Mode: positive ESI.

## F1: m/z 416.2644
363.217:100 "C21H31O5+"
313.180:100 "C20H25O3+"
331.190:80 "C20H27O4+"
203.070:62 "C12H11O3+"
175.076:56 "C11H11O2+"
345.206:44 "C21H29O4+"
181.122:38 "C11H17O2+"
163.112:32 "C11H15O+"
229.123:30
257.117:30
303.196:27 "C19H27O3+"
285.185:26 "C19H25O2+"
275.128:25
109.101:25 "C8H13+"
381.191:25
221.081:24 "C12H13O4+"
145.101:23
109.065:23 "C7H9O+"
363.179:22
147.081:22 "C10H11O+"
177.091:22 "C11H13O2+"
295.170:22
Annotation: Ion formula probably C21H38NO7+. Retention 6.6 min.

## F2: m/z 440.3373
345.242:100 "C22H33O3+"
363.253:62 "C22H35O4+"
261.185:46
135.117:36 "C10H15+"
289.216:25
81.070:25 "C6H9+"
191.107:25 "C12H15O2+"
109.101:24 "C8H13+"
95.086:24 "C7H11+"
107.086:20 "C8H11+"
377.270:18 "C23H37O4+"
217.143:18 "C11H21O4+"
422.319:16
121.101:16 "C9H13+"
93.070:15 "C7H9+"
203.144:15 "C14H19O+"
133.101:14 "C10H13+"
153.128:13 "C10H17O+"
85.065:13 "C5H9O+"
119.086:12 "C9H11+"
105.070:12 "C8H9+"
109.065:11 "C7H9O+"
Annotation: Ion C25H46NO5+, likely [M+NH4]+ of C25H42O5; structure open. Retention 10.7 min.

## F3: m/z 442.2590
442.260:100 "C26H36NO5+ (precursor)"
407.134:15
424.249:13 "C26H34NO4+"
389.123:10
361.129:9
389.162:9
425.139:8
245.139:7 "C12H21O5+"
343.155:7 "C20H23O5+"
379.138:7
343.118:7
407.174:7
371.150:6
315.123:6 "C18H19O5+"
361.166:5
227.128:5 "C12H19O4+"
347.113:4
301.108:4 "C17H17O5+"
297.113:4 "C18H17O4+"
297.149:4 "C19H21O3+"
333.134:4
325.144:4 "C20H21O4+"
Annotation: Ion formula probably C26H36NO5+. A better scan would help confirm this. Retention 4.3 min.

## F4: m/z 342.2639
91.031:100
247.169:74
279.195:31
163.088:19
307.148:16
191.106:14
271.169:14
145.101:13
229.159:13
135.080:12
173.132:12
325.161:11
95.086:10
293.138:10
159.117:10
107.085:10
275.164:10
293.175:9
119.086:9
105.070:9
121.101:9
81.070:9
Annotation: Ion formula probably C19H36NO4+. Much of the strong signal is not assigned to this ion. Retention 9.1 min.

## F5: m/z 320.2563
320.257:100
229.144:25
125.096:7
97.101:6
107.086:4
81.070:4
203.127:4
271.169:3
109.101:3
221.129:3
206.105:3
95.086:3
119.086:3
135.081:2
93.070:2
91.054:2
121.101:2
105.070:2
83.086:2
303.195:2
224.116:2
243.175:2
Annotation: Ion formula probably C18H35NNaO2+. This ion alone may not settle the call. Retention 10.3 min.

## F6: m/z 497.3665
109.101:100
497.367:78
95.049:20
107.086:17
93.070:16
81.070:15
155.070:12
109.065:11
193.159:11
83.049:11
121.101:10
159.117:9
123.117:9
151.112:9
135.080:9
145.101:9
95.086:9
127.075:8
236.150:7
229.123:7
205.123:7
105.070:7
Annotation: Candidate ion formulas, none certain: C29H53O4S+ (96% of fragment height). Under C29H53O4S+: fragments: 229.123 C15H17O2+, 205.123 C13H17O2+, 193.159 C13H21O+, 159.117 C12H15+, 155.070 C8H11O3+, 151.112 C10H15O+, 135.080 C9H11O+, 127.075 C7H11O2+, 123.117 C9H15+, 121.101 C9H13+, 109.101 C8H13+, 109.065 C7H9O+, 107.086 C8H11+, 105.070 C8H9+, 95.086 C7H11+, 95.049 C6H7O+, 93.070 C7H9+, 83.049 C5H7O+, 81.070 C6H9+. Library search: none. Retention 9.5 min.

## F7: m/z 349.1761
285.123:100 "C16H17N2O3+"
257.129:88 "C15H17N2O2+"
317.150:42 "C17H21N2O4+"
331.190:13
331.153:8
313.179:8
177.091:7 "C11H13O2+"
229.134:7 "C14H17N2O+"
243.113:7 "C14H15N2O2+"
107.087:6
285.148:5
271.170:5
207.101:5 "C12H15O3+"
135.081:5 "C9H11O+"
303.159:5
161.096:5 "C11H13O+"
157.102:5 "C12H13+"
119.087:4
285.187:4
133.101:4 "C10H13+"
243.139:4 "C16H19O2+"
109.066:4
Annotation: Ion C18H25N2O5+, likely [M+H]+ of C18H24N2O5; structure open. Retention 6.9 min.

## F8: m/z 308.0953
291.069:100 "C15H15O4S+"
156.996:46 "C6H5O3S+"
197.027:13 "C9H9O3S+"
109.029:8 "C6H5O2+"
121.040:6
111.044:6 "C6H7O2+"
161.071:3
291.157:3
105.070:3
134.073:3
79.054:2
Annotation: Ion C15H18NO4S+, likely [M+NH4]+ of C15H14O4S; structure open. Retention 8.5 min.
Candidates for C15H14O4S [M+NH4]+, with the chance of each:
0.10 4-((4-(Allyloxy)phenyl)sulfonyl)phenol, C=CCOc1ccc(S(=O)(=O)c2ccc(O)cc2)cc1
0.05 4-(4-hydroxyphenyl)sulfonyl-2-prop-2-enylphenol, C=CCc1cc(S(=O)(=O)c2ccc(O)cc2)ccc1O
0.85 not listed

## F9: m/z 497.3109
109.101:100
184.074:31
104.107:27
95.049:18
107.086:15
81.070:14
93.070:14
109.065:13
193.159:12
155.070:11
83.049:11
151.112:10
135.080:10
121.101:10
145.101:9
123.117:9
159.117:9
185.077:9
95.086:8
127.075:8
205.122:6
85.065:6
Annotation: Low-mass fragments fit 159.117 C12H15+, 155.070 C8H11O3+, 151.112 C10H15O+, 135.080 C9H11O+, 127.075 C7H11O2+, 123.117 C9H15+, 121.101 C9H13+, 109.101 C8H13+, 109.065 C7H9O+, 107.086 C8H11+, 104.107 C5H14NO+, 95.086 C7H11+, 95.049 C6H7O+, 93.070 C7H9+, 85.065 C5H9O+, 83.049 C5H7O+, 81.070 C6H9+. No formula scored well. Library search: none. Retention 10.1 min.

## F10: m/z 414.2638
414.266:100 "C25H36NO4+ (precursor)"
396.254:36 "C25H34NO3+"
379.139:26
361.128:17
333.133:17
212.144:12 "C15H18N+"
397.149:12
158.097:12 "C11H12N+"
315.123:12
351.144:12
378.243:10 "C25H32NO2+"
361.166:10
287.128:9 "C17H19O4+"
214.159:8 "C15H20N+"
215.167:8 "C15H21N+•"
315.159:7 "C19H23O4+"
343.117:7
343.155:7
379.178:7
319.118:7
273.112:7 "C16H17O4+"
301.107:7
Annotation: Ion formula C25H36NO4+; adduct and structure open. A better scan would help confirm this. Retention 4.5 min.

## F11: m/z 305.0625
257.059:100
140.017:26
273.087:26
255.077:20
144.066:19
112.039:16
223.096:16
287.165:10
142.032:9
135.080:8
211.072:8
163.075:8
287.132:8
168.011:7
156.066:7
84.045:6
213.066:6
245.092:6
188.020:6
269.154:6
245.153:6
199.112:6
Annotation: Mass differences fit CH4S to 257.059. Low-mass fragments fit 144.066 C6H10NO3+, 135.080 C9H11O+, 112.039 C5H6NO2+, 84.045 C4H6NO+. Candidate ion formulas, none certain: C11H17N2O4S2+ (63% of fragment height). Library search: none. Retention 5.9 min.

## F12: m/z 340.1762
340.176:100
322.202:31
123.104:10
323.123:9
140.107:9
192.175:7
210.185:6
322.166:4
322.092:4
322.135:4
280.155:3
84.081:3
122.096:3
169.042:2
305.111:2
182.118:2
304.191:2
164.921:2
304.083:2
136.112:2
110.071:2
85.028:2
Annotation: Mass differences fit H2O to 322.166, C2H4O2 to 280.155. Low-mass fragments fit 140.107 C8H14NO+, 136.112 C9H14N+, 122.096 C8H12N+, 110.071 C5H8N3+, 85.028 C4H5O2+, 84.081 C5H10N+. No formula scored well. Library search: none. Retention 0.7 min.

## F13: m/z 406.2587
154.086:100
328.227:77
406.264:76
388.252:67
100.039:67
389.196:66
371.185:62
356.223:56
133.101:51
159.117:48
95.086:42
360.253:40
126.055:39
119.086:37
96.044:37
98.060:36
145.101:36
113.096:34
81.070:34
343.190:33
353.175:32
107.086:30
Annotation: Mass differences fit CH2O2 to 360.253. Low-mass fragments fit 159.117 C12H15+, 154.086 C8H12NO2+, 133.101 C10H13+, 126.055 C6H8NO2+, 119.086 C9H11+, 113.096 C7H13O+, 107.086 C8H11+, 100.039 C4H6NO2+, 98.060 C5H8NO+, 96.044 C5H6NO+, 95.086 C7H11+, 81.070 C6H9+. No formula scored well. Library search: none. Retention 8.3 min.

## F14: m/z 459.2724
125.000:100 "C2H6O4P+"
89.060:60 "C4H9O2+"
459.274:46 "C20H44O9P+ (precursor)"
169.026:35 "C4H10O5P+"
85.101:32 "C6H13+"
133.086:28 "C6H13O3+"
319.115:11 "C10H24O9P+"
98.984:11 "H4O4P+"
213.053:8 "C6H14O6P+"
257.079:6 "C8H18O7P+"
83.086:5 "C6H11+"
231.064:4 "C6H16O7P+"
109.101:4
107.086:4
275.089:4
95.086:4
117.091:4
121.101:3
177.112:3
301.106:3
441.340:3
236.150:3
Annotation: [M+H]+ of C20H43O9P; a weak lead is CCCCCCCCCCOCCOCCOCCOCCOCCOP(=O)(O)O or something close to it. Class: Organic phosphoric acids and derivatives. Retention 9.6 min.
Candidates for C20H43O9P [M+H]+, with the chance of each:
0.52 CCCCCCCCCCOCCOCCOCCOCCOCCOP(=O)(O)O
0.48 not listed

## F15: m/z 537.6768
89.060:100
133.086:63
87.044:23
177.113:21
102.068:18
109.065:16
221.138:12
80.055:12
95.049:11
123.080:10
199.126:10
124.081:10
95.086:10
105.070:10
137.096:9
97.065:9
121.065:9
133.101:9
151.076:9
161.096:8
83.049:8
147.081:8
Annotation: Low-mass fragments fit 151.076 C9H11O2+, 137.096 C9H13O+, 133.101 C10H13+, 133.086 C6H13O3+, 123.080 C8H11O+, 121.065 C8H9O+, 109.065 C7H9O+, 105.070 C8H9+, 97.065 C6H9O+, 95.086 C7H11+, 95.049 C6H7O+, 89.060 C4H9O2+, 87.044 C4H7O2+, 83.049 C5H7O+. No formula scored well. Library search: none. Retention 6.1 min.

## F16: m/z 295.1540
221.992:100
197.081:68 "C10H13O4+"
245.117:37 "C15H17O3+"
263.128:35 "C15H19O4+"
143.073:33
203.107:31 "C13H15O2+"
217.123:27 "C14H17O2+"
85.065:26 "C5H9O+"
175.112:26 "C12H15O+"
277.144:25 "C16H21O4+"
295.154:25 "C16H23O5+ (precursor)"
277.180:21
157.101:21 "C12H13+"
81.070:21 "C6H9+"
235.133:20 "C14H19O3+"
185.096:20 "C13H13O+"
107.086:19 "C8H11+"
119.086:19 "C9H11+"
109.065:19 "C7H9O+"
221.117:18 "C13H17O3+"
133.101:18 "C10H13+"
189.128:18 "C13H17O+"
Annotation: Ion C16H23O5+, likely [M+H]+ of C16H22O5; structure open. Retention 7.9 min.
Candidates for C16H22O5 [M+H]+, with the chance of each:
0.25 COC1=C(OC)C(=O)C(CC=C(C)CCCO)=C(C)C1=O
0.75 not listed

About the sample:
Source given for the study: Ocean Environmental Samples
Instrument: Q Exactive
Method: Q Exactive
Dataset: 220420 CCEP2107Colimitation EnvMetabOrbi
Keywords: Ocean
Repository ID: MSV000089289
